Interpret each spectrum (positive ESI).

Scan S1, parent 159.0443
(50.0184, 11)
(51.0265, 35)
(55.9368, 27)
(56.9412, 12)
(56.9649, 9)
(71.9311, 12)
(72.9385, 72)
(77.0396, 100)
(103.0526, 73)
Tentative composition C10H7O2+. Some main peaks are unassigned, so the spectrum may be mixed. Observed at 11.3 min.

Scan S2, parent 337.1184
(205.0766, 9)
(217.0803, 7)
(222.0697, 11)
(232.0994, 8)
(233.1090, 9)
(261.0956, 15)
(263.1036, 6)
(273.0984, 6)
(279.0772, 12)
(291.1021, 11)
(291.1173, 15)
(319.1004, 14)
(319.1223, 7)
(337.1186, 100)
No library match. Formula: undetermined. Mass differences fit C5H8O4 to 205.0766. Observed at 11.3 min.

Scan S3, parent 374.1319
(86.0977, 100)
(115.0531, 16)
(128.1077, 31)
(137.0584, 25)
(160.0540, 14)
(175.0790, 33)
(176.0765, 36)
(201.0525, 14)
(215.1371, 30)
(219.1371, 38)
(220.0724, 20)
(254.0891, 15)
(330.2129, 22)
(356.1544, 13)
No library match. Formula: undetermined. Small ions: 128.1077 C7H14NO+, 86.0977 C5H12N+. Possible markers: 86.0977 (leucine or isoleucine immonium). Observed at 11.3 min.

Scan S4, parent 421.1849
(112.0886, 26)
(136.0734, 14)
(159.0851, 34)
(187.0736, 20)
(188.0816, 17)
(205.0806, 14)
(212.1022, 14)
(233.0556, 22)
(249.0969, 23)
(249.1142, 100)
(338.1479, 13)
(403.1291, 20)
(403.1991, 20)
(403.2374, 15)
Tentative composition C22H29O8+. Observed at 11.3 min.

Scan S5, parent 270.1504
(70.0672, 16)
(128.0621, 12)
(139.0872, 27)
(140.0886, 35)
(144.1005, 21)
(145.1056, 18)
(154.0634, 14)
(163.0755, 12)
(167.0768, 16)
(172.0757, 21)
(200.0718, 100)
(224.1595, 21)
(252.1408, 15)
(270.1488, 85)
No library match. Formula: undetermined. Mass differences fit H2O to 252.1408. Observed at 11.3 min.

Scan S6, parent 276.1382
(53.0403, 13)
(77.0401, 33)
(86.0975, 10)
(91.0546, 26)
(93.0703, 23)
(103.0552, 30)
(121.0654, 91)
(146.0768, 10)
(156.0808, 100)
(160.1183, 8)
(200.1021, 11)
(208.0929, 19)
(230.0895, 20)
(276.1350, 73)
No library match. Formula: undetermined. Small ions: 156.0808 C11H10N+, 121.0654 C8H9O+, 103.0552 C8H7+, 93.0703 C7H9+, 91.0546 C7H7+, 86.0975 C5H12N+. Possible markers: 91.0546 (benzyl or tropylium). Observed at 11.3 min.

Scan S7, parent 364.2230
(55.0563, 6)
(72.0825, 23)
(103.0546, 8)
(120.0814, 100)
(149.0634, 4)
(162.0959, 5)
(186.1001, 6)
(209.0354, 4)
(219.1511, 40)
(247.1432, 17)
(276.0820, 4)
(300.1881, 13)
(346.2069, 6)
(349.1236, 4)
Tentative composition C19H30N3O4+. Another ion of the same compound would help confirm this. Observed at 11.3 min.
Peak formulas, by exact mass: 247.1432: C14H19N2O2+ | 120.0814: C8H10N+ | 103.0546: C8H7+

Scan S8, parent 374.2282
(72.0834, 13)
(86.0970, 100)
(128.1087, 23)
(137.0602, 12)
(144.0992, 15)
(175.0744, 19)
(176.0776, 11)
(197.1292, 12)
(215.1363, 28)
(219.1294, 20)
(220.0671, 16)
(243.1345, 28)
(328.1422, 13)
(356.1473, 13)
Tentative composition C17H32N3O6+. Observed at 11.3 min.
Peak formulas, by exact mass: 243.1345: C11H19N2O4+ | 197.1292: C10H17N2O2+ | 175.0744: C9H9N3O+• | 137.0602: C8H9O2+ | 86.0970: C5H12N+
Structure candidates for C17H31N3O6 [M+H]+, most likely first: Leu-Glu-Ile, CCC(C)C(NC(=O)C(CCC(=O)O)NC(=O)C(N)CC(C)C)C(=O)O: 0.11 | Leu-Glu-Leu, CC(C)CC(N)C(=O)NC(CCC(=O)O)C(=O)NC(CC(C)C)C(=O)O: 0.09 | Ile-Glu-Ile, CCC(C)C(N)C(=O)NC(CCC(=O)O)C(=O)NC(C(=O)O)C(C)CC: 0.08 | Ile-Glu-Leu, CCC(C)C(N)C(=O)NC(CCC(=O)O)C(=O)NC(CC(C)C)C(=O)O: 0.06 | something else: 0.66

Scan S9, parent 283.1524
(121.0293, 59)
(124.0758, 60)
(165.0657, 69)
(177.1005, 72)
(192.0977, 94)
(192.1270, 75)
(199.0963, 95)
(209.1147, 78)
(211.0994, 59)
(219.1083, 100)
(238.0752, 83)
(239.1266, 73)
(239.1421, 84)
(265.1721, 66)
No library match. Formula: undetermined. Observed at 11.4 min.

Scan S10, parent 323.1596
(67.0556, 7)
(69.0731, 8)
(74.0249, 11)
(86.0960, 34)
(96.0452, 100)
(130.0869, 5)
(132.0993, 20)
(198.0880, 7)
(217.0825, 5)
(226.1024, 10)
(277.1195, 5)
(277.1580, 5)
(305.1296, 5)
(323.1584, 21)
Likely formula C16H22N2O5 ([M+H]+, ion C16H23N2O5+). Observed at 11.4 min.
Peak formulas, by exact mass: 323.1584: C16H23N2O5+ precursor | 277.1195: C14H17N2O4+ loss of C2H6O | 217.0825: C8H13N2O5+ | 130.0869: C6H12NO2+ | 96.0452: C5H6NO+ | 86.0960: C5H12N+ | 74.0249: C2H4NO2+

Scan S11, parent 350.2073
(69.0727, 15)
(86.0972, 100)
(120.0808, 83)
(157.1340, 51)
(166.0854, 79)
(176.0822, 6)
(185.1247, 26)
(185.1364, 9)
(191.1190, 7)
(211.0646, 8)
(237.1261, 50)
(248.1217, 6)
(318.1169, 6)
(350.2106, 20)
Tentatively Ile-Ala-Phe, CCC(C)C(N)C(=O)NC(C)C(=O)NC(Cc1ccccc1)C(=O)O or a related isomer (C18H27N3O4, [M+H]+). Likely class: Polypeptides. Observed at 11.4 min.
Peak formulas, by exact mass: 350.2106: C18H28N3O4+ precursor | 191.1190: C11H15N2O+ | 176.0822: C9H10N3O+ | 166.0854: C9H12NO2+ | 157.1340: C8H17N2O+ | 120.0808: C8H10N+ | 86.0972: C5H12N+
Structure candidates for C18H27N3O4 [M+H]+, most likely first: Ile-Ala-Phe, CCC(C)C(N)C(=O)NC(C)C(=O)NC(Cc1ccccc1)C(=O)O: 0.41 | Leu-Ala-Phe, CC(C)CC(N)C(=O)NC(C)C(=O)NC(Cc1ccccc1)C(=O)O: 0.06 | something else: 0.53

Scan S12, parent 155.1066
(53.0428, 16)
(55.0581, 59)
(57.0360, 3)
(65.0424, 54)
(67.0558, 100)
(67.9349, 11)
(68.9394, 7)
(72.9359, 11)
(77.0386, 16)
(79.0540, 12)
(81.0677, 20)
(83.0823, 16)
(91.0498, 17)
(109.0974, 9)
Tentative composition C9H15O2+. This spectrum alone may not be enough to confirm it. Some main peaks are unassigned, so the spectrum may be mixed. Observed at 11.4 min.

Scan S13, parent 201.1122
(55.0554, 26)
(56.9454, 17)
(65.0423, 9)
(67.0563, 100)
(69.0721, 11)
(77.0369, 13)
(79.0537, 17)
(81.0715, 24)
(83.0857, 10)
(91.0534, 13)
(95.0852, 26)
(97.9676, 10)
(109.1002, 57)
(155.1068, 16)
Tentative composition C10H17O4+. This spectrum alone may not be enough to confirm it. Observed at 11.4 min.

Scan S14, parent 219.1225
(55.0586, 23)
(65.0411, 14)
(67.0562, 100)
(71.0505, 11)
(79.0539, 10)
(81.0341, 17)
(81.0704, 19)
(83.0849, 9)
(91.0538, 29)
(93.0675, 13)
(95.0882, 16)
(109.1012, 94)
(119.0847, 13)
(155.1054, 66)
Tentative composition C10H19O5+. This spectrum alone may not be enough to confirm it. Observed at 11.4 min.

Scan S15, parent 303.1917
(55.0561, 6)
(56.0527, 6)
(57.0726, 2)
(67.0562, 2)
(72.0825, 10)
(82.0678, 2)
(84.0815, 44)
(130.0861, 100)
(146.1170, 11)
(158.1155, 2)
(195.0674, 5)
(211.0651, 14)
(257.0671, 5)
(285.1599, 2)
Likely formula C14H26N2O5 ([M+H]+, ion C14H27N2O5+). Likely class: Carboxylic acids and derivatives. Observed at 11.4 min.
Peak formulas, by exact mass: 146.1170: C7H16NO2+ | 130.0861: C6H12NO2+ | 84.0815: C5H10N+

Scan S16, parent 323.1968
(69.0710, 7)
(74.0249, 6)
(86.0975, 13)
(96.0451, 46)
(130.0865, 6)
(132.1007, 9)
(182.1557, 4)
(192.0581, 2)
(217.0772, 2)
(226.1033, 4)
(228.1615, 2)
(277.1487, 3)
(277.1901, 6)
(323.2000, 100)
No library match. Formula candidates: C17H27N2O4+, score 0.81. If right, neutral C17H26N2O4, [M+H]+. If C17H27N2O4+: fragments: 277.1901 C16H25N2O2+, 130.0865 C6H12NO2+, 96.0451 C5H6NO+, 86.0975 C5H12N+, 74.0249 C2H4NO2+, 69.0710 C5H9+. Observed at 11.4 min.

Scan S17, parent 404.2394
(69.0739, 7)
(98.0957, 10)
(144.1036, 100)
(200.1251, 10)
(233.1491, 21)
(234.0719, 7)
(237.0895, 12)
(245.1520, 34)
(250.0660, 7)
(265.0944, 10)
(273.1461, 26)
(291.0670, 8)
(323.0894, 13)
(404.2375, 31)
Likely formula C18H33N3O7 ([M+H]+, ion C18H34N3O7+). Some main peaks are unassigned, so the spectrum may be mixed. Observed at 11.4 min.

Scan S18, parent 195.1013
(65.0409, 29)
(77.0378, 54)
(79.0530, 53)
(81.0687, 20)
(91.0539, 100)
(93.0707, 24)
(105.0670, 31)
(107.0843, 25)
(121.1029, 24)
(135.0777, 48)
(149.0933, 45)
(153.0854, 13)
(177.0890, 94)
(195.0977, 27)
Tentative composition C11H15O3+. This spectrum alone may not be enough to confirm it. Observed at 11.4 min.

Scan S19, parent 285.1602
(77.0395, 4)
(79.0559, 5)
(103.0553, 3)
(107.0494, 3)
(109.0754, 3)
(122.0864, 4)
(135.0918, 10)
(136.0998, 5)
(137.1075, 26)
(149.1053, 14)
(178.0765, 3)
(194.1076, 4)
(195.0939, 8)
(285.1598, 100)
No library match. Formula: undetermined. Small ions: 137.1075 C8H13N2+, 135.0918 C8H11N2+, 103.0553 C8H7+, 77.0395 C6H5+. Observed at 11.4 min.

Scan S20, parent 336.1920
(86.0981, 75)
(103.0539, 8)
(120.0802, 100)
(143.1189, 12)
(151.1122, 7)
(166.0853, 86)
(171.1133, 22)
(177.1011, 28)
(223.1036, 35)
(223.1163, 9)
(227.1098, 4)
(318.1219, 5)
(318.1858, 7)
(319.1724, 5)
Tentatively Ile-Gly-Phe, CCC(C)C(N)C(=O)NCC(=O)NC(Cc1ccccc1)C(=O)O or a related isomer (C17H25N3O4, [M+H]+). Likely class: Polypeptides. Observed at 11.4 min.
Peak formulas, by exact mass: 171.1133: C8H15N2O2+ | 166.0853: C9H12NO2+ | 151.1122: C10H15O+ | 143.1189: C7H15N2O+ | 120.0802: C8H10N+ | 103.0539: C8H7+
Structure candidates for C17H25N3O4 [M+H]+, most likely first: Ile-Gly-Phe, CCC(C)C(N)C(=O)NCC(=O)NC(Cc1ccccc1)C(=O)O: 0.35 | Leu-Gly-Phe, CC(C)CC(N)C(=O)NCC(=O)NC(Cc1ccccc1)C(=O)O: 0.15 | something else: 0.50

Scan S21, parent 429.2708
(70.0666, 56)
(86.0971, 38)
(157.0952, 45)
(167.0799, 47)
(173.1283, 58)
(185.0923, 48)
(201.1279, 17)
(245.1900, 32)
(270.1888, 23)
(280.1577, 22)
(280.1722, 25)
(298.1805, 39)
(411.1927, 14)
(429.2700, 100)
Tentative composition C20H37N4O6+. Observed at 11.4 min.
Peak formulas, by exact mass: 429.2700: C20H37N4O6+ precursor | 298.1805: C19H24NO2+ | 280.1577: C18H20N2O+• | 245.1900: C17H25O+ | 201.1279: C14H17O+ | 185.0923: C8H13N2O3+ | 173.1283: C8H17N2O2+ | 86.0971: C5H12N+

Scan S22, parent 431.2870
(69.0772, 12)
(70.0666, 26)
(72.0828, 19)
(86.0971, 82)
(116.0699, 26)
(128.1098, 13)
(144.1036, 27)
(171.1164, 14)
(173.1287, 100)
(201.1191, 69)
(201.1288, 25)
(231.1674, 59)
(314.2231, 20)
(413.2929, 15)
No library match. Formula: undetermined. Small ions: 116.0699 C5H10NO2+, 86.0971 C5H12N+. Possible markers: 86.0971 (leucine or isoleucine immonium). Observed at 11.4 min.

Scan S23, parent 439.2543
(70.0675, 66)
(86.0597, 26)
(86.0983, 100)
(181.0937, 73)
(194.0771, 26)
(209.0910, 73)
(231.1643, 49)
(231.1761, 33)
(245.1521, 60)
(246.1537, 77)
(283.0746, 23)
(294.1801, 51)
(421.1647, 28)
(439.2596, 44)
Tentative composition C21H35N4O6+. Observed at 11.4 min.

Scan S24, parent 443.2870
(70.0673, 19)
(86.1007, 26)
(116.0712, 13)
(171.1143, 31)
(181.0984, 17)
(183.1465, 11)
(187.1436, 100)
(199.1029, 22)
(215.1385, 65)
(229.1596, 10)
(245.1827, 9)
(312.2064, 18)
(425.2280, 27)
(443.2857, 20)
Tentative composition C21H39N4O6+. Observed at 11.4 min.
Peak formulas, by exact mass: 443.2857: C21H39N4O6+ precursor | 312.2064: C19H26N3O+ | 229.1596: C16H21O+ | 215.1385: C10H19N2O3+ | 199.1029: C4H15N4O5+ | 187.1436: C9H19N2O2+ | 181.0984: C9H13N2O2+ | 116.0712: C5H10NO2+

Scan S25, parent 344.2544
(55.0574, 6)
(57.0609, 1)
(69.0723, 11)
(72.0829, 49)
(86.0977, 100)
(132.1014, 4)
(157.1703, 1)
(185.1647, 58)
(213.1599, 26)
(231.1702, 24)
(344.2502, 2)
Tentatively Val-Leu-Ile, CCC(C)C(NC(=O)C(CC(C)C)NC(=O)C(N)C(C)C)C(=O)O or a related isomer (C17H33N3O4, [M+H]+). Likely class: Polypeptides. Observed at 11.5 min.
Peak formulas, by exact mass: 231.1702: C11H23N2O3+ | 213.1599: C11H21N2O2+ | 185.1647: C10H21N2O+ | 132.1014: C6H14NO2+ | 86.0977: C5H12N+
Structure candidates for C17H33N3O4 [M+H]+, most likely first: Val-Ile-Ile, CCC(C)C(NC(=O)C(NC(=O)C(N)C(C)C)C(C)CC)C(=O)O: 0.06 | Val-Ile-Leu, CCC(C)C(NC(=O)C(N)C(C)C)C(=O)NC(CC(C)C)C(=O)O: 0.04 | Val-Leu-Ile, CCC(C)C(NC(=O)C(CC(C)C)NC(=O)C(N)C(C)C)C(=O)O: 0.03 | something else: 0.87

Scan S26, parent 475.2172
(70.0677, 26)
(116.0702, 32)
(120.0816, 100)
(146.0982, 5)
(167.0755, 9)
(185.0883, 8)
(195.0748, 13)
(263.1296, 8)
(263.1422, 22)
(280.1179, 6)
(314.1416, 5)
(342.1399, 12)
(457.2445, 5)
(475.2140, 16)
Likely formula C23H30N4O7 ([M+H]+, ion C23H31N4O7+). Observed at 11.5 min.
Peak formulas, by exact mass: 475.2140: C23H31N4O7+ precursor | 280.1179: C14H18NO5+ | 120.0816: C8H10N+ | 116.0702: C5H10NO2+
Structure candidates for C23H32N4O8 [M+H-H2O]+, most likely first: CC(O)C(NC(=O)C(N)CCC(=O)O)C(=O)NC(Cc1ccccc1)C(=O)N1CCCC1C(=O)O (in silico): 0.13 | something else: 0.87

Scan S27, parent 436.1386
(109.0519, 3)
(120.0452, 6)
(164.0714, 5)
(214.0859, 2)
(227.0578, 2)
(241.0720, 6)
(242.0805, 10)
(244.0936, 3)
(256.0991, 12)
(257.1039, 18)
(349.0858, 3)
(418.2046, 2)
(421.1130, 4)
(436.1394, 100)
Tentative composition C24H22NO7+. Observed at 11.5 min.

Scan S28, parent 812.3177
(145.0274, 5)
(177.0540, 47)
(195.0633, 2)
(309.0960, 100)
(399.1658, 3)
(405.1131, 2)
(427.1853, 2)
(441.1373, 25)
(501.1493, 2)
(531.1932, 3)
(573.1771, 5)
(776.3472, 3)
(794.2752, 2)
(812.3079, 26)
Tentative composition C34H54NO21+. Observed at 11.5 min.
Peak formulas, by exact mass: 309.0960: C15H17O7+ | 177.0540: C10H9O3+

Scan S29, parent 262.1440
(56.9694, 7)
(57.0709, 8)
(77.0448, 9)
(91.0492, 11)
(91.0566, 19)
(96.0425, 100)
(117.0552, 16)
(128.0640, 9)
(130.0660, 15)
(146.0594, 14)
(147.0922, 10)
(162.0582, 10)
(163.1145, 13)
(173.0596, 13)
Tentative composition C15H20NO3+. Some main peaks are unassigned, so the spectrum may be mixed. Observed at 11.5 min.

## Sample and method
Source given for the study: vinegar
MS platform: Agilent 5977B,  TripleTOF5600
Run details: material: commercial vinegar
Project: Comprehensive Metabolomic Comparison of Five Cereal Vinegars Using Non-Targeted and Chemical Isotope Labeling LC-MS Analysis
